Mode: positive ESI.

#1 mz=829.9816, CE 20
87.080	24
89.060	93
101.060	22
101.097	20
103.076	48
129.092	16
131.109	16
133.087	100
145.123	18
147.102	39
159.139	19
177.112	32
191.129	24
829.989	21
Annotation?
Small ions: 131.109 C7H15O2+, 89.060 C4H9O2+. Possible markers: 89.060 (polyethylene glycol unit). The spectrum may be mixed. Retention 3.9 min.

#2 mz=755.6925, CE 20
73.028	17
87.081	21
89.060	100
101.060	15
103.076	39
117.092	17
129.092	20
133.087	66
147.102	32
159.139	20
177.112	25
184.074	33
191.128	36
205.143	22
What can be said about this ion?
Small ions: 89.060 C4H9O2+, 73.028 C3H5O2+. Possible markers: 89.060 (polyethylene glycol unit). The spectrum may be mixed. Retention 3.9 min.

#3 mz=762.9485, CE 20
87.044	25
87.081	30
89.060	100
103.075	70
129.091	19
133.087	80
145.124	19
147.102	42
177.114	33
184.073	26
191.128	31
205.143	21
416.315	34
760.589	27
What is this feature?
Small ions: 89.060 C4H9O2+, 87.044 C4H7O2+. Possible markers: 89.060 (polyethylene glycol unit). The spectrum may be mixed. Retention 3.9 min.

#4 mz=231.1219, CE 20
79.055	30	C6H7+
85.029	44	C4H5O2+
91.055	28	C7H7+
93.070	100	C7H9+
107.087	35	C8H11+
117.071	27	C9H9+
134.062	52
135.081	86	C9H11O+ (C2H8O4 lost)
152.071	34
153.093	35	C9H13O2+ (C2H6O3 lost)
163.076	48	C10H11O2+ (CH8O3 lost)
177.093	57	C11H13O2+ (3 H2O lost)
181.087	54	C10H13O3+ (CH6O2 lost)
199.098	91	C10H15O4+ (CH4O lost)
What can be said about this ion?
Tentative composition C11H19O5+. Another ion of the same compound would help confirm this. Confidence 0.66. Retention 3.9 min.

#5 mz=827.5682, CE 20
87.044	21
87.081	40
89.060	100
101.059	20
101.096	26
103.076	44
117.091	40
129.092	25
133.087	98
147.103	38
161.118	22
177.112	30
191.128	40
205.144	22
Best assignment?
Small ions: 89.060 C4H9O2+, 87.044 C4H7O2+. Possible markers: 89.060 (polyethylene glycol unit). The spectrum may be mixed. Retention 3.9 min.

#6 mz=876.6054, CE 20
87.045	34	C4H7O2+
89.060	100	C4H9O2+
101.061	34	C5H9O2+
101.096	42	C6H13O+
103.076	76	C5H11O2+
133.087	99	C6H13O3+
147.103	51	C7H15O3+
159.138	33	C9H19O2+
177.113	36	C8H17O4+
191.128	37	C9H19O4+
599.506	48
600.506	30
601.522	49	C39H69O4+
603.539	87	C39H71O4+
Which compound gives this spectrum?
Tentative composition C46H86NO14+. This spectrum alone may not be enough to confirm it. Confidence 0.53. The spectrum may be mixed. Retention 4.0 min.

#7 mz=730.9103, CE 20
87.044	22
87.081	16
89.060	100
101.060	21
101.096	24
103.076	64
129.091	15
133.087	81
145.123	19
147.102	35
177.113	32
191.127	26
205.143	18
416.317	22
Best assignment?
Small ions: 89.060 C4H9O2+, 87.044 C4H7O2+. Possible markers: 89.060 (polyethylene glycol unit). The spectrum may be mixed. Retention 4.0 min.

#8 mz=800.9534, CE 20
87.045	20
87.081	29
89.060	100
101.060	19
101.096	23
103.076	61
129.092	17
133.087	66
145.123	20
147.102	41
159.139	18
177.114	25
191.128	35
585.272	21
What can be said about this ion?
Small ions: 89.060 C4H9O2+, 87.045 C4H7O2+. Possible markers: 89.060 (polyethylene glycol unit). The spectrum may be mixed. Retention 4.0 min.

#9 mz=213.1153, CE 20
93.071	41	C7H9+
134.062	49
149.096	47	C10H13O+ (CH2O2 + H2O lost)
177.092	100	C11H13O2+ (2 H2O lost)
What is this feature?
Ion C11H17O4+, likely [M+H]+ of C11H16O4; structure open. A better scan would help confirm this. Confidence 0.72. Retention 3.9 min.

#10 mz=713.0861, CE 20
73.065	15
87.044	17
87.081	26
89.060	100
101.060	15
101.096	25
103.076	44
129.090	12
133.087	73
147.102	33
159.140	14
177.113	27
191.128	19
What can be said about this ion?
Small ions: 159.140 C9H19O2+, 89.060 C4H9O2+, 87.044 C4H7O2+. Possible markers: 89.060 (polyethylene glycol unit). Candidate ion formulas, none certain: C28H25O22+ (score 0.38, explains 100%). The spectrum may be mixed. Retention 3.9 min.

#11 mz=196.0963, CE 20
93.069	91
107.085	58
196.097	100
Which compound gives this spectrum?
Ion C8H15NNaO3+, likely [M+Na]+ of C8H15NO3; structure open. Another ion of the same compound would help confirm this. Confidence 0.85. Retention 4.0 min.

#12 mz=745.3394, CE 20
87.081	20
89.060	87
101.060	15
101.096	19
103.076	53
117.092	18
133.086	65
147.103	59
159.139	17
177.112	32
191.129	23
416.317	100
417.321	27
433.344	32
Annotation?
Small ions: 89.060 C4H9O2+. Possible markers: 89.060 (polyethylene glycol unit). The spectrum may be mixed. Retention 4.0 min.

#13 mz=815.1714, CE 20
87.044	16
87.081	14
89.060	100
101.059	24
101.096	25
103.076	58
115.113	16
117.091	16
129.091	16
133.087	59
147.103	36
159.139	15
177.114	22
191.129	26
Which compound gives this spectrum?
Small ions: 89.060 C4H9O2+, 87.044 C4H7O2+. Possible markers: 89.060 (polyethylene glycol unit). The spectrum may be mixed. Retention 3.8 min.

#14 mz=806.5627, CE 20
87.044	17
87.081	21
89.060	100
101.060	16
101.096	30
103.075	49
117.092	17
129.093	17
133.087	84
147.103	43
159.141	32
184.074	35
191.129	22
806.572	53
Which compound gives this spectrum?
Small ions: 89.060 C4H9O2+, 87.044 C4H7O2+. Possible markers: 89.060 (polyethylene glycol unit). The spectrum may be mixed. Retention 4.0 min.

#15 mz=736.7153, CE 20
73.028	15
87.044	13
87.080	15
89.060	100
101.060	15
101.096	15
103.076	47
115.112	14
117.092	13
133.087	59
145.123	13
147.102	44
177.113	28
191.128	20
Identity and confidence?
Small ions: 89.060 C4H9O2+, 87.044 C4H7O2+, 73.028 C3H5O2+. Possible markers: 89.060 (polyethylene glycol unit). The spectrum may be mixed. Retention 3.8 min.

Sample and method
Source: Homo sapiens
Instrument: Bruker Impact II QqTOF
Clinical group: compensated NAFLD-related cirrhosis
Method: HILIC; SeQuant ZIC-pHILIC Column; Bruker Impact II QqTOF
Material: serum
Run details: chromatography: HILIC; SeQuant ZIC-pHILIC Column
Data set: Cirrhosis-related metabolomics study
Repository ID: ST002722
